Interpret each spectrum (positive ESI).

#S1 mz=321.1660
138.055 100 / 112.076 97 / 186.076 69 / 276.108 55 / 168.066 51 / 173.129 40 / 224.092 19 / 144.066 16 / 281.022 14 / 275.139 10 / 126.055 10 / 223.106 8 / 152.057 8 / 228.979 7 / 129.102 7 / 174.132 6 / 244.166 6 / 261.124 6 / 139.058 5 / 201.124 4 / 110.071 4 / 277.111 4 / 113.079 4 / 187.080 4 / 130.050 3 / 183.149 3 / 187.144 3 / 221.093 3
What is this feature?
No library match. Formula: undetermined. Neutral losses: C2H7N to 276.108. Low-mass fragments fit 173.129 C8H17N2O2+, 144.066 C6H10NO3+, 129.102 C6H13N2O+, 126.055 C6H8NO2+, 112.076 C6H10NO+. Eluted at 0.6 min.

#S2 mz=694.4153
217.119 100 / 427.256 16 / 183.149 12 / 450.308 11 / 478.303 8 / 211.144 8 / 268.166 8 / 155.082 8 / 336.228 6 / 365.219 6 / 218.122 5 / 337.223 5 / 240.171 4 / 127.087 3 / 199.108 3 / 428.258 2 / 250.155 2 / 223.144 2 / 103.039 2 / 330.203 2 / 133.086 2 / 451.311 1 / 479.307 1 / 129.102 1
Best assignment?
Best ion formula, uncertain: C33H56N7O9+. Eluted at 3.1 min.
Assigned peaks: 155.082: C7H11N2O2+; 183.149: C10H19N2O+; 211.144: C11H19N2O2+; 217.119: C9H17N2O4+; 268.166: C13H22N3O3+; 336.228: C18H30N3O3+; 427.256: C20H35N4O6+

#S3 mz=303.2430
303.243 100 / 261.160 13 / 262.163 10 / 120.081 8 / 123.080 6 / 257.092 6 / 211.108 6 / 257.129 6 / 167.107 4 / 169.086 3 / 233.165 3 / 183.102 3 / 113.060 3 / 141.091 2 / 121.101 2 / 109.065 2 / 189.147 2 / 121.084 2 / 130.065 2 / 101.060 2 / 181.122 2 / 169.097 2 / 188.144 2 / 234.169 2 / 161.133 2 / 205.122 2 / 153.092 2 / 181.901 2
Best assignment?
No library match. Formula: undetermined. Low-mass fragments fit 161.133 C12H17+, 130.065 C9H8N+, 123.080 C8H11O+, 121.101 C9H13+, 120.081 C8H10N+, 109.065 C7H9O+, 101.060 C5H9O2+. Eluted at 3.9 min.

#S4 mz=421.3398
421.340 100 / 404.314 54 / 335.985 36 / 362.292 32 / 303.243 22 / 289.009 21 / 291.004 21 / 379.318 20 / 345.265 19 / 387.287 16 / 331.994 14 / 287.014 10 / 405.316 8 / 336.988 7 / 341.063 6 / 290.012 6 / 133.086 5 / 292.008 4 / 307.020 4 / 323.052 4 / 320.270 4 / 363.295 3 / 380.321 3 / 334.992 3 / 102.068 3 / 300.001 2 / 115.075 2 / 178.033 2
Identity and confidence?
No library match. Formula: undetermined. Neutral losses: NH3 to 404.314. Low-mass fragments fit 133.086 C6H13O3+. Eluted at 3.9 min.

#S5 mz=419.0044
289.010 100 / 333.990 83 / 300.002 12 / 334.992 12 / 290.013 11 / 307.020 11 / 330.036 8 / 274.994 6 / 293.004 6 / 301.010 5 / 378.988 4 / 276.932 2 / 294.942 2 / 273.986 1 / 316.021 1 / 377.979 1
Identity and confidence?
Reads as iron adduct ion (FeC17H15O9+). Eluted at 4.9 min.

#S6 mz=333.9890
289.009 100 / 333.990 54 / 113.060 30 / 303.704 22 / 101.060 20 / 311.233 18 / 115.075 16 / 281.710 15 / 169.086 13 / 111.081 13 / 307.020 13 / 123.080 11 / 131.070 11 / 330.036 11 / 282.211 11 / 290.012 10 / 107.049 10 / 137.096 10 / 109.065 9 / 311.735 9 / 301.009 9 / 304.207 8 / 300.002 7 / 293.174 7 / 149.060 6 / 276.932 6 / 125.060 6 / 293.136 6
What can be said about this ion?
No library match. Formula: undetermined. Low-mass fragments fit 131.070 C6H11O3+, 125.060 C7H9O2+, 123.080 C8H11O+, 115.075 C6H11O2+, 113.060 C6H9O2+, 111.081 C7H11O+, 109.065 C7H9O+, 107.049 C7H7O+, 101.060 C5H9O2+. Eluted at 5.0 min.

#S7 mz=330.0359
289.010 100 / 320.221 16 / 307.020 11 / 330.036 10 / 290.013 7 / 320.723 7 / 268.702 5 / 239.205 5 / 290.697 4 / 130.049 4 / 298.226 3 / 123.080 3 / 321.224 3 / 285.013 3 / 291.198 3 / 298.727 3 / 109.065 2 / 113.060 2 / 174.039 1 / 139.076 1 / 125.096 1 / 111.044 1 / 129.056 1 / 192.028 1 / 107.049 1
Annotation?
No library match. Ranked ion formulas (unconfirmed): C17H13ClNO2S+ (score 0.24, explains 39%). Eluted at 5.1 min.

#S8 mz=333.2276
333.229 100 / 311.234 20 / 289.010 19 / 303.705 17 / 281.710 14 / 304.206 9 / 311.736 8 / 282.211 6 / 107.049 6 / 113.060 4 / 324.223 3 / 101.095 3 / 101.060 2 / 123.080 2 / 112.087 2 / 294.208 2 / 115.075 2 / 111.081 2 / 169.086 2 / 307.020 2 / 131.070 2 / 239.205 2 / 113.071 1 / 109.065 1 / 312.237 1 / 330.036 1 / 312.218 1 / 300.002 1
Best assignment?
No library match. Formula: undetermined. Low-mass fragments fit 131.070 C6H11O3+, 123.080 C8H11O+, 115.075 C6H11O2+, 113.071 C5H9N2O+, 113.060 C6H9O2+, 112.087 C5H10N3+, 111.081 C7H11O+, 109.065 C7H9O+, 107.049 C7H7O+, 101.060 C5H9O2+. Eluted at 5.3 min.

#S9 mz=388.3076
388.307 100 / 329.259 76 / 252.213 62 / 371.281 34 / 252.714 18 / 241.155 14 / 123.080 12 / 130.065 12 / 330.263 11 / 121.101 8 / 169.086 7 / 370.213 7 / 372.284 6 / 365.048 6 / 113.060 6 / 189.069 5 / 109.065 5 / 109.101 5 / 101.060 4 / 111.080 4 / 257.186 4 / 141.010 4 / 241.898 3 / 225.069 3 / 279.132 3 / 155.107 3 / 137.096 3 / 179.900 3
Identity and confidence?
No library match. Formula: undetermined. Neutral losses: NH3 to 371.281. Low-mass fragments fit 130.065 C9H8N+, 123.080 C8H11O+, 121.101 C9H13+, 113.060 C6H9O2+, 111.080 C7H11O+, 109.101 C8H13+, 109.065 C7H9O+, 101.060 C5H9O2+. Eluted at 5.4 min.

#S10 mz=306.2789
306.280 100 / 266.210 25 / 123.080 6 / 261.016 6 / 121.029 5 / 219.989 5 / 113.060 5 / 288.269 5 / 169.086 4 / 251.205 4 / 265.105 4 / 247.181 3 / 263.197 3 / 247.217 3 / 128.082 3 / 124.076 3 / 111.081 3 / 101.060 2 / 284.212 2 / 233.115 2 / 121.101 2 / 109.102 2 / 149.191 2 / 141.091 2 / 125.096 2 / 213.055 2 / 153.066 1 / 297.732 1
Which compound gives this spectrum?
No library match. Formula: undetermined. Neutral losses: H2O to 288.269. Low-mass fragments fit 125.096 C8H13O+, 124.076 C7H10NO+, 123.080 C8H11O+, 121.101 C9H13+, 111.081 C7H11O+, 109.102 C8H13+, 101.060 C5H9O2+. Eluted at 5.5 min.

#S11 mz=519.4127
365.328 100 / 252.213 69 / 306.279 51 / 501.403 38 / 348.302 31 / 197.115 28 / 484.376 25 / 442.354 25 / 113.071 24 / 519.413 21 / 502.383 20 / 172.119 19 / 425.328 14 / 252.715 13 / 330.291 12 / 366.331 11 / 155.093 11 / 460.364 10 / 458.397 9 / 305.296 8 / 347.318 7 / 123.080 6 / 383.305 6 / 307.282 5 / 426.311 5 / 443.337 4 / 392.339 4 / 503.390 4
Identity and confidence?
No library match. Formula: undetermined. Neutral losses: H2O to 501.403, H2O + NH3 to 484.376. Low-mass fragments fit 172.119 C6H14N5O+, 155.093 C6H11N4O+, 123.080 C8H11O+, 113.071 C5H9N2O+. Eluted at 5.5 min.

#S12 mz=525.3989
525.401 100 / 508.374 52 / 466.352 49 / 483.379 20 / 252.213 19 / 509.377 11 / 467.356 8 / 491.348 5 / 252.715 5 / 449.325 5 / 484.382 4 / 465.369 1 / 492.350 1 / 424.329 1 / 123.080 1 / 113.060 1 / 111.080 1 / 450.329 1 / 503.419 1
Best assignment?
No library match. Ranked ion formulas (unconfirmed): C26H54N4NaO5+ (score 0.14, explains 60%). Neutral losses: NH3 to 508.374. Eluted at 5.5 min.

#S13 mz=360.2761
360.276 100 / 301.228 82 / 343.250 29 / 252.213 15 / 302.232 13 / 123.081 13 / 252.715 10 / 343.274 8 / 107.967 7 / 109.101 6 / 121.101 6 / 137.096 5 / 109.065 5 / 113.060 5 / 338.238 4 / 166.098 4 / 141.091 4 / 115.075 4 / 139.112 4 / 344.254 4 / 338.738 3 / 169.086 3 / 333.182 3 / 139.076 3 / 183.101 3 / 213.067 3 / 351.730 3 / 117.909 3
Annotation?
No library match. Formula: undetermined. Neutral losses: NH3 to 343.250. Low-mass fragments fit 137.096 C9H13O+, 123.081 C8H11O+, 121.101 C9H13+, 113.060 C6H9O2+, 109.101 C8H13+, 109.065 C7H9O+. Eluted at 5.5 min.

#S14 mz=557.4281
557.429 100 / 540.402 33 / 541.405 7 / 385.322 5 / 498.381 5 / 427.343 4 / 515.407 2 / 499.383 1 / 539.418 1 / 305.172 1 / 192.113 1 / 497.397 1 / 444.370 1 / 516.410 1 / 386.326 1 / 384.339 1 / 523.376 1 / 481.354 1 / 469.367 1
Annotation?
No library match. Ranked ion formulas (unconfirmed): C29H57N4O6+ (score 0.59, explains 71%). Under C29H57N4O6+: fragments: 540.402 C29H54N3O6+, 515.407 C28H55N2O6+, 498.381 C28H52NO6+. Neutral losses: NH3 to 540.402. Eluted at 5.6 min.

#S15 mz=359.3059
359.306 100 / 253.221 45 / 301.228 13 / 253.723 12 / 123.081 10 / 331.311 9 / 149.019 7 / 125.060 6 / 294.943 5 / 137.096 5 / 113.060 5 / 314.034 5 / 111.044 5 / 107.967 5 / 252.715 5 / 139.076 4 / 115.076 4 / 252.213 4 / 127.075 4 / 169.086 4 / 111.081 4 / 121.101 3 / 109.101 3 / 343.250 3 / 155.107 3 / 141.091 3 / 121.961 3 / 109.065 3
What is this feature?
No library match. Formula: undetermined. Neutral losses: CO to 331.311. Low-mass fragments fit 155.107 C9H15O2+, 141.091 C8H13O2+, 137.096 C9H13O+, 127.075 C7H11O2+, 125.060 C7H9O2+, 123.081 C8H11O+, 121.101 C9H13+, 115.076 C6H11O2+, 113.060 C6H9O2+, 111.081 C7H11O+, 111.044 C6H7O2+, 109.101 C8H13+, 109.065 C7H9O+. Eluted at 6.0 min.

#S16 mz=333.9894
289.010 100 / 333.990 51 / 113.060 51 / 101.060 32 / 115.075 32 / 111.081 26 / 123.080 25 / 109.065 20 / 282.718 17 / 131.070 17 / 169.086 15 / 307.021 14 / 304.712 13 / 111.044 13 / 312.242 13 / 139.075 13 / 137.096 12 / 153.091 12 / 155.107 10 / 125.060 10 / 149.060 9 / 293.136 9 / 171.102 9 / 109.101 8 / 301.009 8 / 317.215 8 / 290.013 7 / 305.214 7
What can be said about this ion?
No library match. Formula: undetermined. Low-mass fragments fit 131.070 C6H11O3+, 125.060 C7H9O2+, 123.080 C8H11O+, 115.075 C6H11O2+, 113.060 C6H9O2+, 111.081 C7H11O+, 111.044 C6H7O2+, 109.101 C8H13+, 109.065 C7H9O+, 101.060 C5H9O2+. Eluted at 6.0 min.

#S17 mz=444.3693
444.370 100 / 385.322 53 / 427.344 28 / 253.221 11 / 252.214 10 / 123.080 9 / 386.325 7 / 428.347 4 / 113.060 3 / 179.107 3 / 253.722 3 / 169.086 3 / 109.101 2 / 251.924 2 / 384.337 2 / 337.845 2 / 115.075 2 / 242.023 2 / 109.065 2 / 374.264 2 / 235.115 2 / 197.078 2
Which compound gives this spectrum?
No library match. Formula: undetermined. Neutral losses: NH3 to 427.344. Low-mass fragments fit 123.080 C8H11O+, 113.060 C6H9O2+. Eluted at 6.1 min.

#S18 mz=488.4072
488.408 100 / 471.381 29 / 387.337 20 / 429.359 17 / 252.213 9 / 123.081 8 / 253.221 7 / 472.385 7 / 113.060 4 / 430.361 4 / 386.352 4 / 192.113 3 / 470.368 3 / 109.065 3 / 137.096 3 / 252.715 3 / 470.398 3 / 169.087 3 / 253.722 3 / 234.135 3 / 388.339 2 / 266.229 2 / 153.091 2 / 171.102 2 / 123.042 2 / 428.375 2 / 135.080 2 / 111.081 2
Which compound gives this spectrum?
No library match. Ranked ion formulas (unconfirmed): C26H54N3O5+ (score 0.47, explains 58%). Neutral losses: NH3 to 471.381. Low-mass fragments fit 171.102 C9H15O3+, 169.087 C9H13O3+, 123.081 C8H11O+, 113.060 C6H9O2+, 111.081 C7H11O+, 109.065 C7H9O+. Eluted at 6.1 min.

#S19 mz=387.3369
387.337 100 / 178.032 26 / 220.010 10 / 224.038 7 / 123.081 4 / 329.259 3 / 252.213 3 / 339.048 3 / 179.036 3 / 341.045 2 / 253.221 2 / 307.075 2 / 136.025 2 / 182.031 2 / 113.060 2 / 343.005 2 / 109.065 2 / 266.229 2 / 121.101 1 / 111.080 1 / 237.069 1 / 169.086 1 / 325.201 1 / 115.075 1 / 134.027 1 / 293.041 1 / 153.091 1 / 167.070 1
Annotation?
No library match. Formula: undetermined. Low-mass fragments fit 123.081 C8H11O+, 121.101 C9H13+, 115.075 C6H11O2+, 113.060 C6H9O2+, 111.080 C7H11O+, 109.065 C7H9O+. Eluted at 6.2 min.

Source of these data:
Organism or sample type: Pseudomonas sp. GV091
Instrument: Q Exactive
Preparation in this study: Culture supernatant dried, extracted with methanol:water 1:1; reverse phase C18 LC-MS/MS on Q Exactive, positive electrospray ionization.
Material: culture supernatant
Strain: Pseudomonas sp. GV091
Extract: methanol-water (1:1)
Medium: R2A
Method: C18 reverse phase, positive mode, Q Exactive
Dataset: Populus trees 153 microbial isolates
